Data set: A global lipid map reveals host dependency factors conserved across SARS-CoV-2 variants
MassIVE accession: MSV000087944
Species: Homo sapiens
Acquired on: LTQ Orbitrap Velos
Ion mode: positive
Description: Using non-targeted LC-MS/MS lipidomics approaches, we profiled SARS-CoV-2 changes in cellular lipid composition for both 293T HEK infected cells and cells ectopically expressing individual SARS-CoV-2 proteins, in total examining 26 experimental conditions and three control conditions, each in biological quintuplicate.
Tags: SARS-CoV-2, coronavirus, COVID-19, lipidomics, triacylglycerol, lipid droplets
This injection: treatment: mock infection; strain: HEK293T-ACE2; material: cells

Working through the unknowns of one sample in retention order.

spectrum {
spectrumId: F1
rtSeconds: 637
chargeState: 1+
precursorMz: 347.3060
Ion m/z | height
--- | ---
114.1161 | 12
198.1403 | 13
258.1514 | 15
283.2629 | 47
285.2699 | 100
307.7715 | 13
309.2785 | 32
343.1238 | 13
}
Tentative composition C20H41O4+. The selected precursor is its M+2 isotope peak.

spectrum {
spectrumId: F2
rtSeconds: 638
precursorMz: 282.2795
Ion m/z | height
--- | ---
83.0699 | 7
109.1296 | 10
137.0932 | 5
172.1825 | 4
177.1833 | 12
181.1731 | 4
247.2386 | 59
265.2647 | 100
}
Composition C18H36NO+; not identified further. This scan alone may not settle the call. Much of the strong signal is not assigned to this ion.

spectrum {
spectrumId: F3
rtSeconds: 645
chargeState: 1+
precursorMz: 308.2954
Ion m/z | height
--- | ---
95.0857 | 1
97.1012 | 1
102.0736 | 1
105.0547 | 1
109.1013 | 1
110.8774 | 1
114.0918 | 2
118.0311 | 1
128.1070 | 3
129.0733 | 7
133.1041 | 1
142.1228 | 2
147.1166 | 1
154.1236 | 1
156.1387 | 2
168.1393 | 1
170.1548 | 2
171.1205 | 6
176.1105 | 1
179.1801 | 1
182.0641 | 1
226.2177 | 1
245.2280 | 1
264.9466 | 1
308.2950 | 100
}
Tentative composition C20H38NO+. This scan alone may not settle the call.

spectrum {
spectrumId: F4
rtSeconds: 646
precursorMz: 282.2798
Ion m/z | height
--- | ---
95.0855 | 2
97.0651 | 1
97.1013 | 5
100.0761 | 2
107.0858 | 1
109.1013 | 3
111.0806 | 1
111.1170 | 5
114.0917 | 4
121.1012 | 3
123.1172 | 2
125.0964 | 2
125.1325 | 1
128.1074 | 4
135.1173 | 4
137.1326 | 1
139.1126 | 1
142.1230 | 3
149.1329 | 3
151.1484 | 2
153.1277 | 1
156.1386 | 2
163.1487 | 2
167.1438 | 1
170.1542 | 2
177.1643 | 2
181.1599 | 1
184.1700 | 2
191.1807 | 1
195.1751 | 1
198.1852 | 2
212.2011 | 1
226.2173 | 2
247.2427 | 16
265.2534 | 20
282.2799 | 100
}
A weak lead: FA 18:1 amide, C18H35NO, [M+H]+. Estimated probability 0.61.
Peak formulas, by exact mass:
282.2799 C18H36NO+ (precursor)
265.2534 C18H33O+ loss of NH3
247.2427 C18H31+ loss of H2O + NH3
226.2173 C14H28NO+ loss of C4H8
212.2011 C13H26NO+ loss of C5H10
198.1852 C12H24NO+ loss of C6H12
195.1751 C13H23O+ loss of C5H13N
184.1700 C11H22NO+ loss of C7H14
181.1599 C12H21O+
170.1542 C10H20NO+
167.1438 C11H19O+
156.1386 C9H18NO+
153.1277 C10H17O+
151.1484 C11H19+
149.1329 C11H17+
142.1230 C8H16NO+
139.1126 C9H15O+
137.1326 C10H17+
135.1173 C10H15+
128.1074 C7H14NO+
125.1325 C9H17+
125.0964 C8H13O+
123.1172 C9H15+
121.1012 C9H13+
114.0917 C6H12NO+
111.1170 C8H15+
111.0806 C7H11O+
109.1013 C8H13+
107.0858 C8H11+
100.0761 C5H10NO+
97.1013 C7H13+
97.0651 C6H9O+
95.0855 C7H11+

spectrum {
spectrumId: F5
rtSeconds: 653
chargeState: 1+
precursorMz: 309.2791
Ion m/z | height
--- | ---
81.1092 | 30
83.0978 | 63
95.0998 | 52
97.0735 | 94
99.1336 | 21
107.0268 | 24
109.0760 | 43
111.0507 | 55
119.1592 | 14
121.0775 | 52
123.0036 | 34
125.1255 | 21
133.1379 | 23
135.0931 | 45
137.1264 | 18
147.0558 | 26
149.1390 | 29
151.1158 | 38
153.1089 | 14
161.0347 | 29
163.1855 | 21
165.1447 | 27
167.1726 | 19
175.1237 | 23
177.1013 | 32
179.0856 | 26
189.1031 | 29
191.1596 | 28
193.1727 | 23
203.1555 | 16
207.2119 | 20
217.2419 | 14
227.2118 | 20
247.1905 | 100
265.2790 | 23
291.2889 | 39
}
Composition C20H37O2+; not identified further. This scan alone may not settle the call. Much of the strong signal is not assigned to this ion.

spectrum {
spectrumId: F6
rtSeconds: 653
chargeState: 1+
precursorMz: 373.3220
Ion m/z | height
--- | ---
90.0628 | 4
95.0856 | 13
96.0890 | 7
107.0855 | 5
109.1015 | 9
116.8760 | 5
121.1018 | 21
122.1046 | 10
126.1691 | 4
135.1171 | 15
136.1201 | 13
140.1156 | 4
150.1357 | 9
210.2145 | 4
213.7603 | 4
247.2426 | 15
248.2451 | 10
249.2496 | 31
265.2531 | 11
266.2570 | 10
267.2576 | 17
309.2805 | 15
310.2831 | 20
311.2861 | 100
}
By mass alone: 135.1171 C10H15+, 121.1018 C9H13+, 109.1015 C8H13+, 95.0856 C7H11+.

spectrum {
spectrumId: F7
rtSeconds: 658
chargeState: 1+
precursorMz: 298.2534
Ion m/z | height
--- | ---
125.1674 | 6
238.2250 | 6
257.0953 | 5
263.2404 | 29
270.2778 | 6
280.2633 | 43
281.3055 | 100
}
Tentative composition C21H32N+. This scan alone may not settle the call. Much of the strong signal is not assigned to this ion.

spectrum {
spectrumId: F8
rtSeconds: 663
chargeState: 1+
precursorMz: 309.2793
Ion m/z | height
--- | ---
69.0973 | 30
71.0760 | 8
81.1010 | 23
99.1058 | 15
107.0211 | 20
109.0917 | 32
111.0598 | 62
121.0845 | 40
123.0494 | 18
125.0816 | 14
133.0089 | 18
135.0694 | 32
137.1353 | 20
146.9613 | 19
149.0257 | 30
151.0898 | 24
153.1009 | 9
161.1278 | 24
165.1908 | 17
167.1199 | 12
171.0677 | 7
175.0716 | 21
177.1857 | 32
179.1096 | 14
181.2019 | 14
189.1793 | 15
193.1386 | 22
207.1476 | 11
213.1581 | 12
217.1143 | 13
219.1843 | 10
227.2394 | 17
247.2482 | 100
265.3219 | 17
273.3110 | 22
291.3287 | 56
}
Tentative composition C20H37O2+. Much of the strong signal is not assigned to this ion.

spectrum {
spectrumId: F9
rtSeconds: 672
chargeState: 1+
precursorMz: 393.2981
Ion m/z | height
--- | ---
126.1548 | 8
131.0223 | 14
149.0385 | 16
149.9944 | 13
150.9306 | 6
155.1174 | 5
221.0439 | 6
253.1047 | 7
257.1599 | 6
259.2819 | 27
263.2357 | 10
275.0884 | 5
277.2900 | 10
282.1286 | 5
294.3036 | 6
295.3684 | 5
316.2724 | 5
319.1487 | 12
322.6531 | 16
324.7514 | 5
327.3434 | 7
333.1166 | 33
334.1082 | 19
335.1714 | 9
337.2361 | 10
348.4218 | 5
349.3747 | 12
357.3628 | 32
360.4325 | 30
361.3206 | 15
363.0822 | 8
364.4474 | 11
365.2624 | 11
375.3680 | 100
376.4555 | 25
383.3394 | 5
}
Tentative composition C22H42NaO4+. Another ion of the same compound would help confirm this.

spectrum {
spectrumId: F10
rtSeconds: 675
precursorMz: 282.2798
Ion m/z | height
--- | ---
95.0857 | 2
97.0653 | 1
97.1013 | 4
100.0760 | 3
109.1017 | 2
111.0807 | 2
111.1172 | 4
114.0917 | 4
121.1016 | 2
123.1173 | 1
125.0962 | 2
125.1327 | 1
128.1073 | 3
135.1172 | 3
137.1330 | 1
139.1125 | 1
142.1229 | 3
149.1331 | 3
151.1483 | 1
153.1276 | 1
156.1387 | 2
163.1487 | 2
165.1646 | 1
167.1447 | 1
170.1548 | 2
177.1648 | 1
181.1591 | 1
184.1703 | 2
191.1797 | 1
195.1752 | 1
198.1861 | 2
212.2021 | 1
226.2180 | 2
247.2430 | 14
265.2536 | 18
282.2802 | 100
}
A weak lead: FA 18:1 amide, C18H35NO, [M+H]+. Estimated probability 0.61.
Peak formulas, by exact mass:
282.2802 C18H36NO+ (precursor)
265.2536 C18H33O+ loss of NH3
247.2430 C18H31+ loss of H2O + NH3
226.2180 C14H28NO+ loss of C4H8
212.2021 C13H26NO+ loss of C5H10
198.1861 C12H24NO+ loss of C6H12
195.1752 C13H23O+ loss of C5H13N
184.1703 C11H22NO+ loss of C7H14
181.1591 C12H21O+
170.1548 C10H20NO+
165.1646 C12H21+
156.1387 C9H18NO+
153.1276 C10H17O+
151.1483 C11H19+
149.1331 C11H17+
142.1229 C8H16NO+
139.1125 C9H15O+
137.1330 C10H17+
135.1172 C10H15+
128.1073 C7H14NO+
125.1327 C9H17+
125.0962 C8H13O+
123.1173 C9H15+
121.1016 C9H13+
114.0917 C6H12NO+
111.1172 C8H15+
111.0807 C7H11O+
109.1017 C8H13+
100.0760 C5H10NO+
97.1013 C7H13+
97.0653 C6H9O+
95.0857 C7H11+

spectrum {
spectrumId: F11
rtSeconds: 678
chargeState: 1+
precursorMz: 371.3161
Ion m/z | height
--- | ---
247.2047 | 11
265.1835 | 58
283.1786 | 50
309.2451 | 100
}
Tentative composition C22H43O4+. This scan alone may not settle the call. Much of the strong signal is not assigned to this ion.

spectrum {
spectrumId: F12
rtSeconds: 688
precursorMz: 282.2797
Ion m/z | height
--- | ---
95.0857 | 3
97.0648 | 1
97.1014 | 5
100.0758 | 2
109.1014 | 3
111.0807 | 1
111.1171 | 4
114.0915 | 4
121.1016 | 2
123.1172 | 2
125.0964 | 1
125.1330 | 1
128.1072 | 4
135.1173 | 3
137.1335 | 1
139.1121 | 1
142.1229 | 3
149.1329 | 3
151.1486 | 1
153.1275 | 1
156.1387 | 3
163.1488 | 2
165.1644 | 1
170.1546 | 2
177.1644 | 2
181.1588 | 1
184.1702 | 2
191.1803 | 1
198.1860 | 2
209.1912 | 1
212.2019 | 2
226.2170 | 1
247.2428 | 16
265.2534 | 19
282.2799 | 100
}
A weak lead: FA 18:1 amide, C18H35NO, [M+H]+. Estimated probability 0.61.
Peak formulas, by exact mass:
282.2799 C18H36NO+ (precursor)
265.2534 C18H33O+ loss of NH3
247.2428 C18H31+ loss of H2O + NH3
226.2170 C14H28NO+ loss of C4H8
212.2019 C13H26NO+ loss of C5H10
209.1912 C14H25O+ loss of C4H11N
198.1860 C12H24NO+ loss of C6H12
184.1702 C11H22NO+ loss of C7H14
181.1588 C12H21O+
170.1546 C10H20NO+
165.1644 C12H21+
156.1387 C9H18NO+
153.1275 C10H17O+
151.1486 C11H19+
149.1329 C11H17+
142.1229 C8H16NO+
139.1121 C9H15O+
137.1335 C10H17+
135.1173 C10H15+
128.1072 C7H14NO+
125.1330 C9H17+
125.0964 C8H13O+
123.1172 C9H15+
121.1016 C9H13+
114.0915 C6H12NO+
111.1171 C8H15+
111.0807 C7H11O+
109.1014 C8H13+
100.0758 C5H10NO+
97.1014 C7H13+
97.0648 C6H9O+
95.0857 C7H11+

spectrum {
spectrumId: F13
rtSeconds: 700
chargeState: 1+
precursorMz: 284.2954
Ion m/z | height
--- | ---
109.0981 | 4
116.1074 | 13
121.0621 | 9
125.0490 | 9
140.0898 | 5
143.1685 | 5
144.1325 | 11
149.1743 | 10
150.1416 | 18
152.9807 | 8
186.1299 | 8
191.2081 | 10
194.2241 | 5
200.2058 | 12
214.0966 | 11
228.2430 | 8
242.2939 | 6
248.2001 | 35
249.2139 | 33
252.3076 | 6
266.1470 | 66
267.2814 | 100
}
Tentative composition C18H38NO+. Much of the strong signal is not assigned to this ion.

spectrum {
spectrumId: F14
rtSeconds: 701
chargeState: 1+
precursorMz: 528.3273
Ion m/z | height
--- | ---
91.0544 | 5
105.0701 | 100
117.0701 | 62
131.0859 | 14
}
Formula candidates: C38H42NO+ 0.80. Top candidate: [M+H]+ of C38H41NO. If C38H42NO+: fragments: 131.0859 C10H11+, 117.0701 C9H9+, 105.0701 C8H9+, 91.0544 C7H7+.

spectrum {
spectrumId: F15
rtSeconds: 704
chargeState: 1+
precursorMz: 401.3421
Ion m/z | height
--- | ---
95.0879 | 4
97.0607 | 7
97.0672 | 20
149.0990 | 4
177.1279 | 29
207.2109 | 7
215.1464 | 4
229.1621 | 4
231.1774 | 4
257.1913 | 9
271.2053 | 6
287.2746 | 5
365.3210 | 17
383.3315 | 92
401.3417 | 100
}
C27H45O2+; most likely C27H44O2 as [M+H]+. No structure assigned. Class: Steroids and steroid derivatives. Estimated probability 0.90.
Peak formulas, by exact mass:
401.3417 C27H45O2+ (precursor)
383.3315 C27H43O+ loss of H2O
365.3210 C27H41+ loss of 2 H2O
287.2746 C21H35+
271.2053 C19H27O+
257.1913 C18H25O+
207.2109 C15H27+
177.1279 C12H17O+
Possible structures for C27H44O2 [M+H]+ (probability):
alfacalcidol, C=C1C(=CC=C2CCCC3(C)C2CCC3C(C)CCCC(C)C)CC(O)CC1O (25%)
7-alpha-hydroxy-4-cholesten-3-one, CC(C)CCCC(C)C1CCC2C3C(O)CC4=CC(=O)CCC4(C)C3CCC12C (8%)
cholesta-5,7-dien-3beta,4beta-diol, CC(C)CCCC(C)C1CCC2C3=CC=C4C(O)C(O)CCC4(C)C3CCC21C (8%)
7alpha-Hydroxy-4-cholesten-3-one, CC(C)CCCC(C)C1CCC2C3C(O)C=C4CC(=O)CCC4(C)C3CCC12C (3%)
other (56%)

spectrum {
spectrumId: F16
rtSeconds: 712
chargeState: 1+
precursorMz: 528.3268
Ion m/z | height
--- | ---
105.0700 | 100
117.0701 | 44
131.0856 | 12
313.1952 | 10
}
Formula candidates: C38H42NO+ 0.54. Top candidate: [M+H]+ of C38H41NO. If C38H42NO+: fragment formulas: 313.1952 C24H25+, 131.0856 C10H11+, 117.0701 C9H9+, 105.0700 C8H9+.
